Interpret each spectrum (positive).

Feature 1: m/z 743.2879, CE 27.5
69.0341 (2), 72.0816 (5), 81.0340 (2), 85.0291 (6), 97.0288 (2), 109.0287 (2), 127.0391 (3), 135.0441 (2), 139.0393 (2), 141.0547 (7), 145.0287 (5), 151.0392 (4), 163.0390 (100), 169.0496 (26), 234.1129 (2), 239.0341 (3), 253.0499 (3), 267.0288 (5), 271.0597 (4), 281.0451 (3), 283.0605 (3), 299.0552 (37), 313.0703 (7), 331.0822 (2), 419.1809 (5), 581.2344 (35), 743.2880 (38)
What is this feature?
Neutral losses: C6H10O5 to 581.2344. By mass alone: 141.0547 C7H9O3+, 85.0291 C4H5O2+. Formula candidates: C33H47N2O17+ 0.23. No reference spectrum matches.

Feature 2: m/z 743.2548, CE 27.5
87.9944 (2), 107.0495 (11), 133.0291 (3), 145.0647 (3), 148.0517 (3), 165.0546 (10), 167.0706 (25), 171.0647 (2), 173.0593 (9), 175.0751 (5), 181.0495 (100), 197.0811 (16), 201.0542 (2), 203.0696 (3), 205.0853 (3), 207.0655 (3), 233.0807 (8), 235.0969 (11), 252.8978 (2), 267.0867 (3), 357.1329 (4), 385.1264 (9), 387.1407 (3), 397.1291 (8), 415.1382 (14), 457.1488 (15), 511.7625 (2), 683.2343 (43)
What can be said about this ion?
Tentative composition C37H43O16+. (p = 0.55).
Peak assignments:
683.2343 C35H39O14+ (C2H4O2 lost)
457.1488 C24H25O9+
415.1382 C22H23O8+
397.1291 C22H21O7+
235.0969 C13H15O4+
233.0807 C13H13O4+
197.0811 C10H13O4+
181.0495 C9H9O4+
175.0751 C11H11O2+
173.0593 C11H9O2+
167.0706 C9H11O3+
165.0546 C9H9O3+
107.0495 C7H7O+

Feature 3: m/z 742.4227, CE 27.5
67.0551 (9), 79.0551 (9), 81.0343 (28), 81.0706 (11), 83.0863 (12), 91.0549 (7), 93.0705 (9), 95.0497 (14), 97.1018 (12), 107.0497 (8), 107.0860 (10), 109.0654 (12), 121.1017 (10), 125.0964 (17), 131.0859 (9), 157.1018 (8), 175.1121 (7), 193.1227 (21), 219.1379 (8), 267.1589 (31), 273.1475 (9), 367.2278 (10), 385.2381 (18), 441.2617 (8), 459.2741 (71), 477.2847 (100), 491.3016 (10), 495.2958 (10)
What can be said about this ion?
By mass alone: 157.1018 C12H13+, 131.0859 C10H11+, 125.0964 C8H13O+, 121.1017 C9H13+, 109.0654 C7H9O+, 107.0860 C8H11+, 107.0497 C7H7O+, 97.1018 C7H13+, 95.0497 C6H7O+, 93.0705 C7H9+, 91.0549 C7H7+. No confident formula. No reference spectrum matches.

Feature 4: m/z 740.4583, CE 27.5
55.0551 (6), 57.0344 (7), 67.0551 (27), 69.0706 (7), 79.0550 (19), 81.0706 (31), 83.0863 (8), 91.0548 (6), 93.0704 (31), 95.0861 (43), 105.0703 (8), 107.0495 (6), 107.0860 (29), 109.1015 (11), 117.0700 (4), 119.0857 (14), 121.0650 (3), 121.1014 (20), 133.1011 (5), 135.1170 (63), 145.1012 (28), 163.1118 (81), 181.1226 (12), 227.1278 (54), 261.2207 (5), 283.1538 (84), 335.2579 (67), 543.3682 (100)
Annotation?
Tentative composition C39H66NO12+. (p = 0.64).
Peak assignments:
543.3682 C33H51O6+ (C6H15NO6 lost)
335.2579 C21H35O3+
283.1538 C15H23O5+
227.1278 C12H19O4+
181.1226 C11H17O2+
163.1118 C11H15O+
145.1012 C11H13+
135.1170 C10H15+
133.1011 C10H13+
121.1014 C9H13+
119.0857 C9H11+
117.0700 C9H9+
109.1015 C8H13+
107.0860 C8H11+
107.0495 C7H7O+
105.0703 C8H9+
95.0861 C7H11+
93.0704 C7H9+
91.0548 C7H7+
83.0863 C6H11+
81.0706 C6H9+
79.0550 C6H7+
69.0706 C5H9+
67.0551 C5H7+
57.0344 C3H5O+
55.0551 C4H7+

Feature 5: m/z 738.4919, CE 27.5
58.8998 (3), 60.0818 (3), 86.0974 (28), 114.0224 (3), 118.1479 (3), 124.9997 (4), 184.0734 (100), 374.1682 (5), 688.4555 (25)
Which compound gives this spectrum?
Formula candidates: C37H73NO11P+ 0.34. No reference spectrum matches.

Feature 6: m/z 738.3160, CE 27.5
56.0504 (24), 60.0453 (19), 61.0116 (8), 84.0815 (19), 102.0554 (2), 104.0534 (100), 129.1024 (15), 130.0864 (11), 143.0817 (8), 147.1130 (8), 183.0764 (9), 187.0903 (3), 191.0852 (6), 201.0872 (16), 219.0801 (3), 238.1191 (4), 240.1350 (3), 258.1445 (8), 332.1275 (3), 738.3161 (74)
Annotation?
By mass alone: 147.1130 C6H15N2O2+, 143.0817 C6H11N2O2+, 130.0864 C6H12NO2+, 129.1024 C6H13N2O+. No confident formula. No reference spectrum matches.

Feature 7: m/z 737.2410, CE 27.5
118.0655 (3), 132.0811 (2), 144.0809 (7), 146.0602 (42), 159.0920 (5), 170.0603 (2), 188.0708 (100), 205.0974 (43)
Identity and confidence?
Formula candidates: C33H41N2O17+ 0.65. Under C33H41N2O17+: peaks explained: 205.0974 C11H13N2O2+, 188.0708 C11H10NO2+, 159.0920 C10H11N2+, 146.0602 C9H8NO+, 144.0809 C10H10N+. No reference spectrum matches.

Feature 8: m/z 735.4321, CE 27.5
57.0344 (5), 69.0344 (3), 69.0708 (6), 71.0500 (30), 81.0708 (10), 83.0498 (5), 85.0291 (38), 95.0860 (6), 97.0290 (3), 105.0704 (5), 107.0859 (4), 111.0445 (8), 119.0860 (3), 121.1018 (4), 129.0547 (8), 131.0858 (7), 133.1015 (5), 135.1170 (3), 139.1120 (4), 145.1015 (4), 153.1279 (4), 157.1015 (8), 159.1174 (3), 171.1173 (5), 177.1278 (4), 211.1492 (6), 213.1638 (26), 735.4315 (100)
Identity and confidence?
Tentative composition C40H63O12+. Class: Steroids and steroid derivatives. (p = 0.90).
Peak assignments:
735.4315 precursor
213.1638 C16H21+
211.1492 C16H19+
177.1278 C12H17O+
171.1173 C13H15+
159.1174 C12H15+
157.1015 C12H13+
153.1279 C10H17O+
145.1015 C11H13+
139.1120 C9H15O+
135.1170 C10H15+
133.1015 C10H13+
131.0858 C10H11+
129.0547 C6H9O3+
121.1018 C9H13+
119.0860 C9H11+
111.0445 C6H7O2+
107.0859 C8H11+
105.0704 C8H9+
97.0290 C5H5O2+
95.0860 C7H11+
85.0291 C4H5O2+
83.0498 C5H7O+
81.0708 C6H9+
71.0500 C4H7O+
69.0708 C5H9+
69.0344 C4H5O+
57.0344 C3H5O+

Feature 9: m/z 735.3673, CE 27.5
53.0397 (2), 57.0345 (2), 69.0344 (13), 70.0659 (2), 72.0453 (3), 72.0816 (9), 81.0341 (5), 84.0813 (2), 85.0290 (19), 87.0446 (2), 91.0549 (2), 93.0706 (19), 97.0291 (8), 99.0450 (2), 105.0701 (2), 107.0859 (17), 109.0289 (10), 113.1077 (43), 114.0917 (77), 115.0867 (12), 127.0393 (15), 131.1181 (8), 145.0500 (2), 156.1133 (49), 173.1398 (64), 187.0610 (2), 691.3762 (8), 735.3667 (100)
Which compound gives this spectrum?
By mass alone: 173.1398 C7H17N4O+, 156.1133 C7H14N3O+, 131.1181 C6H15N2O+, 127.0393 C6H7O3+, 115.0867 C5H11N2O+, 114.0917 C6H12NO+, 113.1077 C6H13N2+, 109.0289 C6H5O2+, 107.0859 C8H11+, 97.0291 C5H5O2+, 93.0706 C7H9+, 85.0290 C4H5O2+, 81.0341 C5H5O+. No confident formula. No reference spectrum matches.

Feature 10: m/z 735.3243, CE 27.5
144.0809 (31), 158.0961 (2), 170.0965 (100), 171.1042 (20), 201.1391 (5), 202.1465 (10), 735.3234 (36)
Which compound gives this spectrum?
By mass alone: 170.0965 C12H12N+, 144.0809 C10H10N+. Formula candidates: C38H47N4O11+ 0.09. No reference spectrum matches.

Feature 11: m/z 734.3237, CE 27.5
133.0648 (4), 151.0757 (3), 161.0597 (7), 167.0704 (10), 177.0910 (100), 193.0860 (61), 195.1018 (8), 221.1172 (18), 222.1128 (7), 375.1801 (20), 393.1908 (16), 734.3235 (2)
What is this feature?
Formula candidates: C33H52NO17+ 0.77. If right, neutral C33H48O17, [M+NH4]+. Under C33H52NO17+: peaks explained: 393.1908 C21H29O7+, 375.1801 C21H27O6+, 222.1128 C12H16NO3+, 221.1172 C13H17O3+, 195.1018 C11H15O3+, 193.0860 C11H13O3+, 177.0910 C11H13O2+, 167.0704 C9H11O3+, 161.0597 C10H9O2+. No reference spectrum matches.

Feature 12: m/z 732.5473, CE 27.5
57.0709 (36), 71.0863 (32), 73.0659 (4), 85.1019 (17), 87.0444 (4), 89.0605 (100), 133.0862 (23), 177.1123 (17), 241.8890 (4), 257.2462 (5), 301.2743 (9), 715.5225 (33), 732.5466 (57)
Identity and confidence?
[M+NH4]+ of C36H74O13; a weak lead is CCCCCCCCCCCCOCCOCCOCCOCCOCCOCCOCCOCCOCCOCCOCCOCCO or something close to it. Class: Organooxygen compounds. (p = 0.54).
Ranked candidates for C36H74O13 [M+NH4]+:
CCCCCCCCCCCCOCCOCCOCCOCCOCCOCCOCCOCCOCCOCCOCCOCCO 0.54
none of these 0.46
Peak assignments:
732.5466 precursor
715.5225 C36H75O13+ (NH3 lost)
301.2743 C18H37O3+
177.1123 C8H17O4+
133.0862 C6H13O3+
89.0605 C4H9O2+
87.0444 C4H7O2+
85.1019 C6H13+
73.0659 C4H9O+
71.0863 C5H11+
57.0709 C4H9+

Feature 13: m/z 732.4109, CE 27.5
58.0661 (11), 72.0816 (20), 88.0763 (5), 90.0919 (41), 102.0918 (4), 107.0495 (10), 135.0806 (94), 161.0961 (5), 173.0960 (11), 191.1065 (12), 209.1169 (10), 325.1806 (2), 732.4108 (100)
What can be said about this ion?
By mass alone: 135.0806 C9H11O+, 107.0495 C7H7O+, 90.0919 C4H12NO+, 88.0763 C4H10NO+. Formula candidates: C43H58NO9+ 0.46. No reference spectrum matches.

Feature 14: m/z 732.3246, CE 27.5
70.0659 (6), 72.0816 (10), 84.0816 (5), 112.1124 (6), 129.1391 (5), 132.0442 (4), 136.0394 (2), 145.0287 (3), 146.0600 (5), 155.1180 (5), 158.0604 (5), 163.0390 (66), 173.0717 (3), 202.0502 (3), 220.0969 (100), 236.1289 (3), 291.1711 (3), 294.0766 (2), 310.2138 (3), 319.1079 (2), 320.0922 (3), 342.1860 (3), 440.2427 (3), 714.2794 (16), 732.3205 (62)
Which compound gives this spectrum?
By mass alone: 129.1391 C7H17N2+, 112.1124 C7H14N+. No confident formula. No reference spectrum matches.

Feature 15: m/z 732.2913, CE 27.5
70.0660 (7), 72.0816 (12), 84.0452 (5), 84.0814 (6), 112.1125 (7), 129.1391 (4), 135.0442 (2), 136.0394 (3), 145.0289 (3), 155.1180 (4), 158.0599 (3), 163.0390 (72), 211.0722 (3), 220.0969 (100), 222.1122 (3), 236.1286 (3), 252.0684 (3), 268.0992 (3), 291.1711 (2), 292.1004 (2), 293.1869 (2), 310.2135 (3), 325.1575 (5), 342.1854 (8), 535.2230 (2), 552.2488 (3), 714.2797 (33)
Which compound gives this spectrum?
By mass alone: 112.1125 C7H14N+, 84.0814 C5H10N+. No confident formula. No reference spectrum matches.

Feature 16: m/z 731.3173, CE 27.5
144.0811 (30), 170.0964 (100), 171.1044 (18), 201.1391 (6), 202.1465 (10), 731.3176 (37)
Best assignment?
By mass alone: 170.0964 C12H12N+, 144.0811 C10H10N+. Formula candidates: C40H47N2O11+ 0.23. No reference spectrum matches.

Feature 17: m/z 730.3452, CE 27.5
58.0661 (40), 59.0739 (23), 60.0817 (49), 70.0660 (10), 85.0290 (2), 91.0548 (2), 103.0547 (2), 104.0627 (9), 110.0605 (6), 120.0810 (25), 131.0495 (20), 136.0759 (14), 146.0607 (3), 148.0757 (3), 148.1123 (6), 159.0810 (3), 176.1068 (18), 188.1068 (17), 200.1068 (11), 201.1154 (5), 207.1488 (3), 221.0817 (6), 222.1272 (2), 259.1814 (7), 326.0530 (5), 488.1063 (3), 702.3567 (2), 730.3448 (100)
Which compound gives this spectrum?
Tentative composition C39H48N5O9+. (p = 0.86).
Peak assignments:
730.3448 precursor
326.0530 C14H8N5O5+
259.1814 C16H23N2O+
222.1272 C16H16N+
207.1488 C12H19N2O+
201.1154 C13H15NO+•
200.1068 C13H14NO+
188.1068 C12H14NO+
176.1068 C11H14NO+
159.0810 C11H11O+
148.1123 C10H14N+
148.0757 C9H10NO+
146.0607 C9H8NO+
136.0759 C8H10NO+
131.0495 C9H7O+
120.0810 C8H10N+
110.0605 C6H8NO+
104.0627 C8H8+•
91.0548 C7H7+
85.0290 C4H5O2+
70.0660 C4H8N+
60.0817 C3H10N+
58.0661 C3H8N+

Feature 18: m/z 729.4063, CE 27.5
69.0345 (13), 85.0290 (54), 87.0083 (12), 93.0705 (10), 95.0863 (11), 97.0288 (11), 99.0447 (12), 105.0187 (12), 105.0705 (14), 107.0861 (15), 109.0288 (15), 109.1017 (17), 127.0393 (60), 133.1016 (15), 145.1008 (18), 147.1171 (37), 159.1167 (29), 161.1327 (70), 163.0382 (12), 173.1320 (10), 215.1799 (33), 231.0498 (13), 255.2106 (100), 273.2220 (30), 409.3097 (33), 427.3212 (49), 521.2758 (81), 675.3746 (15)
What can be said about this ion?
Tentative composition C37H61O14+. (p = 0.59).
Peak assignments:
675.3746 C37H55O11+ (3 H2O lost)
521.2758 C28H41O9+
427.3212 C28H43O3+
409.3097 C28H41O2+
273.2220 C19H29O+
255.2106 C19H27+
231.0498 C9H11O7+
215.1799 C16H23+
173.1320 C13H17+
161.1327 C12H17+
159.1167 C12H15+
147.1171 C11H15+
145.1008 C11H13+
133.1016 C10H13+
127.0393 C6H7O3+
109.1017 C8H13+
109.0288 C6H5O2+
107.0861 C8H11+
105.0705 C8H9+
105.0187 C3H5O4+
99.0447 C5H7O2+
97.0288 C5H5O2+
95.0863 C7H11+
93.0705 C7H9+
87.0083 C3H3O3+
85.0290 C4H5O2+
69.0345 C4H5O+

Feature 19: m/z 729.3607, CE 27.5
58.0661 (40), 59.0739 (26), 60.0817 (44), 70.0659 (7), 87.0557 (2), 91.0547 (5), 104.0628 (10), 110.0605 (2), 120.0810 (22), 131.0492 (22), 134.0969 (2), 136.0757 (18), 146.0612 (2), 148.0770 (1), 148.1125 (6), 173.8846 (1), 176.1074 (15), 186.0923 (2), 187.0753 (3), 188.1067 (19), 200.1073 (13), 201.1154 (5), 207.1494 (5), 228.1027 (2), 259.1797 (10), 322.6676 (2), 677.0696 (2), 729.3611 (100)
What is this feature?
Tentative composition C39H49N6O8+. (p = 0.71).
Peak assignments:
729.3611 precursor
259.1797 C14H21N5+•
228.1027 C14H14NO2+
207.1494 C12H19N2O+
201.1154 C13H15NO+•
200.1073 C13H14NO+
188.1067 C12H14NO+
187.0753 C12H11O2+
186.0923 C12H12NO+
176.1074 C11H14NO+
148.1125 C10H14N+
136.0757 C8H10NO+
131.0492 C9H7O+
120.0810 C8H10N+
110.0605 C6H8NO+
104.0628 C8H8+•
91.0547 C7H7+
87.0557 C3H7N2O+
70.0659 C4H8N+
60.0817 C3H10N+
58.0661 C3H8N+

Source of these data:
Study organism: Selaginella moellendorffii
Instrument: Q Exactive
Study: Reference metabolome of Selaginella moellendorffii, several tissues, redundant spectra removed
